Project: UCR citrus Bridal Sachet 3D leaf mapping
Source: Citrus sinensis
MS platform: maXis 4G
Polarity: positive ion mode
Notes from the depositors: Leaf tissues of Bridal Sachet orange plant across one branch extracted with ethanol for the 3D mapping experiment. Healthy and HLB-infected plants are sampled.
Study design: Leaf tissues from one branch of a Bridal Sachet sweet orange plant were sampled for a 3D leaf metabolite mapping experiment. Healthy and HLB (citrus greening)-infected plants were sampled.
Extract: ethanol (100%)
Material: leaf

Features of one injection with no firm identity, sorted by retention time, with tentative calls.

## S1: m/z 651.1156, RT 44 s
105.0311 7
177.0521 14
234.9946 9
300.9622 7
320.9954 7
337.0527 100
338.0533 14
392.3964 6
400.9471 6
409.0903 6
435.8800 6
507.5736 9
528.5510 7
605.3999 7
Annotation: Ion formula probably C26H28NaO18+. Class: Tannins.
Peak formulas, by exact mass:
  105.0311 = C5H6NaO+
  177.0521 = C8H10NaO3+
  300.9622 = C4H6NaO14+
  400.9471 = C9H5O18+

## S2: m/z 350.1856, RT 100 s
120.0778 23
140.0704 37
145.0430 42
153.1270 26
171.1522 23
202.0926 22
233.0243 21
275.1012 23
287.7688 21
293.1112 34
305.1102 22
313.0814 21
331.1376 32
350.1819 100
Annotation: Ion C21H24N3O2+, likely [M+H]+ of C21H23N3O2; structure open.

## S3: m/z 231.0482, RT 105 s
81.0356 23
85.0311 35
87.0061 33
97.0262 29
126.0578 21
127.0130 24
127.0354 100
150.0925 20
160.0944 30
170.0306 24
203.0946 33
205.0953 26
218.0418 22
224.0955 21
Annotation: Ion formula probably C9H11O7+. This spectrum alone may not be enough to confirm it. Much of the strong signal is not assigned to this ion.

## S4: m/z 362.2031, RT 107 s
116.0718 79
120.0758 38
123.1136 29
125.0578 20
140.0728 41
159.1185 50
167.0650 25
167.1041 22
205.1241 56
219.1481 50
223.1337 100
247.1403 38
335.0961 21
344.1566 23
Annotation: No confident match or formula.

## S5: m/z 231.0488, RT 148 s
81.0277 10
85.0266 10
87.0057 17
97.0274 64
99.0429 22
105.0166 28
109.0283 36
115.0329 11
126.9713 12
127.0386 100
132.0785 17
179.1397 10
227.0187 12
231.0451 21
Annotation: Ion formula probably C9H11O7+. May be an in-source fragment.
Peak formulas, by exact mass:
  97.0274 = C5H5O2+ loss of C4H6O5
  99.0429 = C5H7O2+ loss of C4H4O5
  105.0166 = C3H5O4+ loss of C6H6O3
  109.0283 = C6H5O2+ loss of C3H6O5
  127.0386 = C6H7O3+ loss of C3H4O4

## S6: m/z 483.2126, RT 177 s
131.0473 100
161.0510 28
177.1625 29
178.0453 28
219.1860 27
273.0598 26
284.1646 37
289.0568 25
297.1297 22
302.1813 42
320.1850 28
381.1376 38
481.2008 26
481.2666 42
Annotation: No confident match or formula.

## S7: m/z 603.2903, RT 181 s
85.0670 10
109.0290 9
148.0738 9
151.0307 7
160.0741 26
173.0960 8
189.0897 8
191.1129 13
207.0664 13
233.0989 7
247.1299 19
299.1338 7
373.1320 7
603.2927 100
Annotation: By mass alone: 109.0290 C6H5O2+.

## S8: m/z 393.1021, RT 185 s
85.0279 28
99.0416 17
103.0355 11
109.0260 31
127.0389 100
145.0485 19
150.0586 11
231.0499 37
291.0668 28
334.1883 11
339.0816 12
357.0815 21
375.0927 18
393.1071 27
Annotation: Ion formula probably C15H21O12+.
Peak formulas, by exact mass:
  85.0279 = C4H5O2+
  127.0389 = C6H7O3+
  145.0485 = C6H9O4+
  231.0499 = C9H11O7+ loss of C6H10O5
  357.0815 = C15H17O10+ loss of 2 H2O
  375.0927 = C15H19O11+ loss of H2O

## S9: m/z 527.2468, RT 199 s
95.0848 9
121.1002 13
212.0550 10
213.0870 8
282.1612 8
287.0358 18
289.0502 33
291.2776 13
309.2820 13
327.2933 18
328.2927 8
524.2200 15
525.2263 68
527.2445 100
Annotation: By mass alone: 121.1002 C9H13+, 95.0848 C7H11+.

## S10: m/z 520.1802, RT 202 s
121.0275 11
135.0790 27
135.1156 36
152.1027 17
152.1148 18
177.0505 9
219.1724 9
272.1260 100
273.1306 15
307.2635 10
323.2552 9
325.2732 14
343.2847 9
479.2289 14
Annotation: Ion formula probably C25H30NO11+.
Peak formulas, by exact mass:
  121.0275 = C7H5O2+
  135.0790 = C9H11O+
  135.1156 = C10H15+
  219.1724 = C15H23O+
  272.1260 = C16H18NO3+

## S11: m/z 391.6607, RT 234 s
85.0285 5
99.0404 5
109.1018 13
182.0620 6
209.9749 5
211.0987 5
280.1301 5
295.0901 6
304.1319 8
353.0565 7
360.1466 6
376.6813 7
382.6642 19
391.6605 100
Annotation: By mass alone: 109.1018 C8H13+, 85.0285 C4H5O2+.

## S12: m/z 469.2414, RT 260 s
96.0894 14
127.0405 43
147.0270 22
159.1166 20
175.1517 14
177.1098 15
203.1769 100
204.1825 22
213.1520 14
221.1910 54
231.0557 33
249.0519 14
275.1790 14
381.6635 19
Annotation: Ion formula probably C24H37O9+. Much of the strong signal is not assigned to this ion.

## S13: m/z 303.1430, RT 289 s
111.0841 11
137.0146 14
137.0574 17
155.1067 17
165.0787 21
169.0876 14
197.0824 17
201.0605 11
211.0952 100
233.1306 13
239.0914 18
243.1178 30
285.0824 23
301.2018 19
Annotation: Ion formula probably C14H23O7+. Much of the strong signal is not assigned to this ion.

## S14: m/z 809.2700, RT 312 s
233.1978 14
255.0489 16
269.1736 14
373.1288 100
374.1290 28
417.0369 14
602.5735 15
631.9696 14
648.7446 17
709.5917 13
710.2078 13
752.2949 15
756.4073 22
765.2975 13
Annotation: Ion formula probably C34H49O22+.
Peak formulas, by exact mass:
  255.0489 = C11H11O7+
  269.1736 = C15H25O4+
  373.1288 = C20H21O7+

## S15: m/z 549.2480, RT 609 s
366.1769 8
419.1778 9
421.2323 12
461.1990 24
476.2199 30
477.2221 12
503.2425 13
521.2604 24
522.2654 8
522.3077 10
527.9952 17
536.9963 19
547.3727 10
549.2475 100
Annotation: Ion formula probably C33H33N4O4+.
